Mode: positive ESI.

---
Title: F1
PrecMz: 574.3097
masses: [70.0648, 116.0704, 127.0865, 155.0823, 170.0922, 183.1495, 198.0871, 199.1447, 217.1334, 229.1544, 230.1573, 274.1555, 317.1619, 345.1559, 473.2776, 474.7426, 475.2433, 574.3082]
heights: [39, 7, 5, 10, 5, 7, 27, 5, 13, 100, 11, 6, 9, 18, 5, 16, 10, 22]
assignment: ["C4H8N+", "C5H10NO2+", "C6H11N2O+", "C7H11N2O2+", "C7H12N3O2+", null, "C8H12N3O3+", "C10H19N2O2+", "C13H17N2O+", "C11H21N2O3+", null, "C15H20N3O2+", null, null, null, null, null, "C25H44N5O10+ precursor"]
-> Ion formula probably C25H44N5O10+. This spectrum alone may not be enough to confirm it. Estimated probability 0.61. RT 354 s.

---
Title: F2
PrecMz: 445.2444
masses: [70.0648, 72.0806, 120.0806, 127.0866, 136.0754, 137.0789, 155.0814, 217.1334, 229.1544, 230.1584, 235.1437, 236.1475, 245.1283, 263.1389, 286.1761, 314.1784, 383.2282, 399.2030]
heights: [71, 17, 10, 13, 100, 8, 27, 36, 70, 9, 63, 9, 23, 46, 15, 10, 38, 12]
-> Neutral losses: C2H6O to 399.2030. By mass alone: 155.0814 C7H11N2O2+, 136.0754 C8H10NO+, 127.0866 C6H11N2O+, 72.0806 C4H10N+, 70.0648 C4H8N+. Commonly read as 136.0754 (tyrosine immonium), 70.0648 (proline immonium), though other structures fit. Tentative formulas, best first: C23H33N4O5+ (score 0.32, explains 92%). RT 354 s.

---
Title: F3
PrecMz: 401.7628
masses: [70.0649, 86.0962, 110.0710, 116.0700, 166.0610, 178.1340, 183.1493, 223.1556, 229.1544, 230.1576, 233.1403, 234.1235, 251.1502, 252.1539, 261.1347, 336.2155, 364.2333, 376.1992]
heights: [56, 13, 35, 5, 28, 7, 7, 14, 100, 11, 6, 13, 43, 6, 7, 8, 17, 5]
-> By mass alone: 110.0710 C5H8N3+, 86.0962 C5H12N+, 70.0649 C4H8N+. Commonly read as 110.0710 (histidine immonium), 70.0649 (proline immonium), though other structures fit. RT 354 s.

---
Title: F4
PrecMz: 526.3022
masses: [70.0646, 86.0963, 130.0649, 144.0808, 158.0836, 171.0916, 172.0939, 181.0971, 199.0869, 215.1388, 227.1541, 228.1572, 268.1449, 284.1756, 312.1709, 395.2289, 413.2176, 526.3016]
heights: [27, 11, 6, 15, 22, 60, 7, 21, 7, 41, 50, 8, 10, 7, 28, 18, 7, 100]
assignment: ["C4H8N+", "C5H12N+", "C9H8N+", "C10H10N+", "C10H10N2+•", "C11H11N2+", null, "C9H13N2O2+", "C12H11N2O+", "C10H19N2O3+", "C15H19N2+", null, "C16H18N3O+", "C17H22N3O+", "C18H22N3O2+", "C19H31N4O5+", "C22H29N4O4+", "C28H40N5O5+ precursor"]
-> Ion formula probably C28H40N5O5+. Estimated probability 0.66. RT 355 s.
Chance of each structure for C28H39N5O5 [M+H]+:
- CC(C)CC1NC(C(=O)NCC(=O)N2CCCC2C(=O)NC(C(=O)O)C(C)C)Cc2c[nH]c3cccc1c23 (in silico), p=11%
- other, p=89%

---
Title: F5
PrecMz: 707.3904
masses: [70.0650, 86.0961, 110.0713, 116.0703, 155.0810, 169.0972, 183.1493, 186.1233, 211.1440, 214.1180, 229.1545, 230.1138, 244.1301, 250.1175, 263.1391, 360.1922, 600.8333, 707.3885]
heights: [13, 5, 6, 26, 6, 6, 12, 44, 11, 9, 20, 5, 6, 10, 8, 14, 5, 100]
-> By mass alone: 169.0972 C8H13N2O2+, 116.0703 C5H10NO2+, 86.0961 C5H12N+, 70.0650 C4H8N+. Commonly read as 70.0650 (proline immonium), though other structures fit. RT 355 s.

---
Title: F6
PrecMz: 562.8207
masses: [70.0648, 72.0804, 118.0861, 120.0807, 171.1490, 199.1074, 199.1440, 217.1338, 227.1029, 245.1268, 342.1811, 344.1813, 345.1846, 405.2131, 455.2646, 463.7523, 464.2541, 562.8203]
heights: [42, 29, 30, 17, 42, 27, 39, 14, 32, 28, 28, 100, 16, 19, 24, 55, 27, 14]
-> By mass alone: 171.1490 C9H19N2O+, 118.0861 C5H12NO2+, 72.0804 C4H10N+, 70.0648 C4H8N+. Commonly read as 70.0648 (proline immonium), though other structures fit. RT 356 s.

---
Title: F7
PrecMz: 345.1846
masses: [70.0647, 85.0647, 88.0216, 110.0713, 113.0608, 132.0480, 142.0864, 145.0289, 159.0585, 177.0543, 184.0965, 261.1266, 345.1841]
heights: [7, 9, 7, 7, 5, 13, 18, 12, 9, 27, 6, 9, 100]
assignment: ["C4H8N+", "C5H9O+", "C3H6NS+", null, null, "C5H10NOS+", "C7H12NO2+", "C9H5O2+", "C6H11N2OS+", "C10H9O3+", "C9H14NO3+", "C11H21N2O3S+", "C16H29N2O4S+ precursor"]
-> Ion formula probably C16H29N2O4S+. Estimated probability 0.53. RT 359 s.
Chance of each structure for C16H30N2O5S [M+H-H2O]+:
- CC(C)(C)C(=O)OCC(C)(C)C(O)C(=O)NCCC(=O)NCCS, p=9%
- CCC(C)C(=O)SCCNC(=O)CCNC(=O)C(O)C(C)(C)CO, p=3%
- other, p=88%

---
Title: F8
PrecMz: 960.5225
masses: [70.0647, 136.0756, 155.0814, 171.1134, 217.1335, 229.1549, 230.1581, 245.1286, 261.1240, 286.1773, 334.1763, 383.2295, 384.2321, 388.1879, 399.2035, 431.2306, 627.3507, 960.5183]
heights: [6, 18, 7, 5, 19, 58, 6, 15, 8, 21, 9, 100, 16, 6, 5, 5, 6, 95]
assignment: ["C4H8N+", "C8H10NO+", "C7H11N2O2+", "C8H15N2O2+", "C13H17N2O+", "C11H21N2O3+", null, "C14H17N2O2+", "C14H17N2O3+", "C14H20N7+", null, null, null, null, null, null, null, "C49H70N9O11+ precursor"]
-> Ion C49H70N9O11+, likely [M+H]+ of C49H69N9O11; structure open. Estimated probability 0.86. RT 359 s.

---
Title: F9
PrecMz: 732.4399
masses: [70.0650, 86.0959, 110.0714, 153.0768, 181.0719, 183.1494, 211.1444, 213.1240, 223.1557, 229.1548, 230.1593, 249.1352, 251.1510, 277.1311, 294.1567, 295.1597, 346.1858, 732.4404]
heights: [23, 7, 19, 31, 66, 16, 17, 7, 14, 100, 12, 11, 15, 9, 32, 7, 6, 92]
assignment: ["C4H8N+", "C5H12N+", "C5H8N3+", "C6H9N4O+", "C7H9N4O2+", null, "C11H19N2O2+", "C10H17N2O3+", "C11H19N4O+", "C11H21N2O3+", null, null, null, null, null, null, null, "C35H58N9O8+ precursor"]
-> Ion formula probably C35H58N9O8+. Estimated probability 0.65. RT 362 s.

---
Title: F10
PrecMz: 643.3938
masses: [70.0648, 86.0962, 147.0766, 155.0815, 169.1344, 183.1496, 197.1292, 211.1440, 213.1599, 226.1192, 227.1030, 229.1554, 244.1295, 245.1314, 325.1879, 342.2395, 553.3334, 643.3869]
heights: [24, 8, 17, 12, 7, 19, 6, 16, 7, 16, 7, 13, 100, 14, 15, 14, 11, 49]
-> By mass alone: 155.0815 C7H11N2O2+, 86.0962 C5H12N+, 70.0648 C4H8N+. Commonly read as 70.0648 (proline immonium), though other structures fit. RT 364 s.

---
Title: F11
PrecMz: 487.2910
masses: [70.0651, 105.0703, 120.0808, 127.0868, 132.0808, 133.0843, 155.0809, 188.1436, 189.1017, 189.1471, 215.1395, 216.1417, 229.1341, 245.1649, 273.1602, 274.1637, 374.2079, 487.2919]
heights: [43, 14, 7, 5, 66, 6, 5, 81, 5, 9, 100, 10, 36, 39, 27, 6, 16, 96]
assignment: ["C4H8N+", "C8H9+", null, "C6H11N2O+", "C9H10N+", null, "C7H11N2O2+", "C13H18N+", "C11H13N2O+", null, "C10H19N2O3+", null, "C14H17N2O+", "C15H21N2O+", "C16H21N2O2+", null, "C20H28N3O4+", "C26H39N4O5+ precursor"]
-> Ion C26H39N4O5+, likely [M+H]+ of C26H38N4O5; structure open. This scan alone may not settle the call. Estimated probability 0.73. RT 365 s.

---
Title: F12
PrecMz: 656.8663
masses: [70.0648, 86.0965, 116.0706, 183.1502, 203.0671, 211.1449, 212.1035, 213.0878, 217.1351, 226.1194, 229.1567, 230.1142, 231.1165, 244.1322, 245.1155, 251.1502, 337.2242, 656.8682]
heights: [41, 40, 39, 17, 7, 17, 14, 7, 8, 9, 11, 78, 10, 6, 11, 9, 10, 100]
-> By mass alone: 116.0706 C5H10NO2+, 86.0965 C5H12N+, 70.0648 C4H8N+. Commonly read as 86.0965 (leucine or isoleucine immonium), 70.0648 (proline immonium), though other structures fit. RT 368 s.

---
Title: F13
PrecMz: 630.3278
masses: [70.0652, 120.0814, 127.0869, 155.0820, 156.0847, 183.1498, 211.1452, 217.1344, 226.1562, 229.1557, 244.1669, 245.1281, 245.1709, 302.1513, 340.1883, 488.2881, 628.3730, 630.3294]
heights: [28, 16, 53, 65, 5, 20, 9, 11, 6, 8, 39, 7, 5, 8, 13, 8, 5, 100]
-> By mass alone: 127.0869 C6H11N2O+, 70.0652 C4H8N+. Commonly read as 70.0652 (proline immonium), though other structures fit. RT 368 s.

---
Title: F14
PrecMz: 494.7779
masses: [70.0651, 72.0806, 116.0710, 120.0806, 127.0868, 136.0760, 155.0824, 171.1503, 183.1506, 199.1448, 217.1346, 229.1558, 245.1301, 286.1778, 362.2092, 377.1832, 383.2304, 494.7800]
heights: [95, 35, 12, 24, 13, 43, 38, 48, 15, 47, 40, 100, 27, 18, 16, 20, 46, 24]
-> By mass alone: 136.0760 C8H10NO+, 127.0868 C6H11N2O+, 116.0710 C5H10NO2+, 72.0806 C4H10N+, 70.0651 C4H8N+. Commonly read as 136.0760 (tyrosine immonium), 70.0651 (proline immonium), though other structures fit. RT 370 s.

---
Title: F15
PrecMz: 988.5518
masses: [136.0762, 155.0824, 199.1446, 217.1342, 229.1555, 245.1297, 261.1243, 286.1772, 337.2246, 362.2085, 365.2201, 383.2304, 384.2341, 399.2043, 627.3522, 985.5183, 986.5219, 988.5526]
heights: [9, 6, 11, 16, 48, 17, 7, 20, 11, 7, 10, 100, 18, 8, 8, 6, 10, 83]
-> By mass alone: 136.0762 C8H10NO+. RT 370 s.

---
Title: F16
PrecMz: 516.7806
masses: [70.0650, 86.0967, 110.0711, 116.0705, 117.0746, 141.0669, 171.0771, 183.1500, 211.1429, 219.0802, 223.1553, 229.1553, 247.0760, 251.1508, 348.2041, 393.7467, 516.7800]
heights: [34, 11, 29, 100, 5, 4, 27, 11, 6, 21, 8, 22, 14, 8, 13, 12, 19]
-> By mass alone: 116.0705 C5H10NO2+, 110.0711 C5H8N3+, 86.0967 C5H12N+, 70.0650 C4H8N+. Commonly read as 110.0711 (histidine immonium), 70.0650 (proline immonium), though other structures fit. RT 371 s.

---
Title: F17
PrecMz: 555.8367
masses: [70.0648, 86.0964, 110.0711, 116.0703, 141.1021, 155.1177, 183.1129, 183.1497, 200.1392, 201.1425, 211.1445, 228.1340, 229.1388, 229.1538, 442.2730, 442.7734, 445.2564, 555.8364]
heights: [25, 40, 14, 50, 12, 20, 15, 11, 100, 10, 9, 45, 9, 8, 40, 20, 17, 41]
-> By mass alone: 155.1177 C8H15N2O+, 141.1021 C7H13N2O+, 116.0703 C5H10NO2+, 110.0711 C5H8N3+, 86.0964 C5H12N+, 70.0648 C4H8N+. Commonly read as 86.0964 (leucine or isoleucine immonium), 70.0648 (proline immonium), though other structures fit. RT 372 s.

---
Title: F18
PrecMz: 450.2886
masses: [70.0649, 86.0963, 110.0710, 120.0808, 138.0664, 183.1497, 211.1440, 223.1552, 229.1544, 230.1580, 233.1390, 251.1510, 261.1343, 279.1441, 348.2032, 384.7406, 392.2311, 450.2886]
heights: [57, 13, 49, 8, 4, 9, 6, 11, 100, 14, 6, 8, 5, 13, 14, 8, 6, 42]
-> By mass alone: 110.0710 C5H8N3+, 86.0963 C5H12N+, 70.0649 C4H8N+. Commonly read as 110.0710 (histidine immonium), 70.0649 (proline immonium), though other structures fit. RT 373 s.

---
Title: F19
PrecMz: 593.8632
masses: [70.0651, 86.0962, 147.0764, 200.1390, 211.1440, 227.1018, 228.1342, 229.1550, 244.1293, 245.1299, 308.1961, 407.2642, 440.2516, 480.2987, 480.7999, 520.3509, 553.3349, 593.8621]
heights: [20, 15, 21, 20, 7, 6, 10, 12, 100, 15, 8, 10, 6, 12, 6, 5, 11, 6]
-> By mass alone: 147.0764 C5H11N2O3+, 86.0962 C5H12N+, 70.0651 C4H8N+. Commonly read as 70.0651 (proline immonium), though other structures fit. RT 373 s.

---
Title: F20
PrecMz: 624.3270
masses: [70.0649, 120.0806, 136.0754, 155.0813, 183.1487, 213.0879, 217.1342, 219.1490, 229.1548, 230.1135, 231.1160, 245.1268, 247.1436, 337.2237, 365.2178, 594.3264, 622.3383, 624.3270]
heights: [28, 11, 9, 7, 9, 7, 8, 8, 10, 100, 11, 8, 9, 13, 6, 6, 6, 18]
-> By mass alone: 155.0813 C7H11N2O2+, 136.0754 C8H10NO+, 70.0649 C4H8N+. Commonly read as 70.0649 (proline immonium), though other structures fit. RT 374 s.

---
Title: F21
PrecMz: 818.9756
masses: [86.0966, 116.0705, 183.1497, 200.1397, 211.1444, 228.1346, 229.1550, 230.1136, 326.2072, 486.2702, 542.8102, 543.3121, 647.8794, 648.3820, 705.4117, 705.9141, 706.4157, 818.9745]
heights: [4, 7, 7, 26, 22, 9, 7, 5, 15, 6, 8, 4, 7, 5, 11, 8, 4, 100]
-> By mass alone: 116.0705 C5H10NO2+, 86.0966 C5H12N+. Commonly read as 86.0966 (leucine or isoleucine immonium), though other structures fit. RT 376 s.

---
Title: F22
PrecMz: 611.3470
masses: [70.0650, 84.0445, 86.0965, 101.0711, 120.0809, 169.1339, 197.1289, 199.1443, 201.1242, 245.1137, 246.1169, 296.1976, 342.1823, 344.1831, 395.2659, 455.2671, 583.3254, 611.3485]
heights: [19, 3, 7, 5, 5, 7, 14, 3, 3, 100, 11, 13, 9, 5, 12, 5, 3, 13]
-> By mass alone: 169.1339 C9H17N2O+, 86.0965 C5H12N+, 70.0650 C4H8N+. Commonly read as 70.0650 (proline immonium), though other structures fit. RT 377 s.

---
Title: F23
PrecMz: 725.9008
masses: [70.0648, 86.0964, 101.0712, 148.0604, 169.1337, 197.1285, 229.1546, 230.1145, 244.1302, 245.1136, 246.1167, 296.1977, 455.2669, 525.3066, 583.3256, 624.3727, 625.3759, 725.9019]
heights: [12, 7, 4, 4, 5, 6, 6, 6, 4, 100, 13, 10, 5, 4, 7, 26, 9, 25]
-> By mass alone: 169.1337 C9H17N2O+, 86.0964 C5H12N+, 70.0648 C4H8N+. RT 377 s.

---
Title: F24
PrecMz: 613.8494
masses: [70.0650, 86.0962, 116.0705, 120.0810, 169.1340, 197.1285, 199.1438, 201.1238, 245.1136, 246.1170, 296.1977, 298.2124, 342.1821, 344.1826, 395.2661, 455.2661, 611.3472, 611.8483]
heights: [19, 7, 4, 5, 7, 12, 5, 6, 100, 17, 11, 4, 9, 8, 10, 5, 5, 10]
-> By mass alone: 169.1340 C9H17N2O+, 86.0962 C5H12N+, 70.0650 C4H8N+. Commonly read as 70.0650 (proline immonium), though other structures fit. RT 377 s.

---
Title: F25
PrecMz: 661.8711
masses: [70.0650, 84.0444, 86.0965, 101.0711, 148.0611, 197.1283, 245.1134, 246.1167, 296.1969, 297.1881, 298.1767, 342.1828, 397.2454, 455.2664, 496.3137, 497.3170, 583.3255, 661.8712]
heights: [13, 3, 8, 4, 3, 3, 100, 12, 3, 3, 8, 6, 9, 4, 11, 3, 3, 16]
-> By mass alone: 86.0965 C5H12N+, 70.0650 C4H8N+. RT 379 s.

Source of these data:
Species: Burkholderia
Acquired on: impact
Strain: Burkholderia cenocepacia K56-2
Medium: LB
Time: 24 h
Extract: solid-phase extraction
Data set: Burkholderia trimethoprim LB
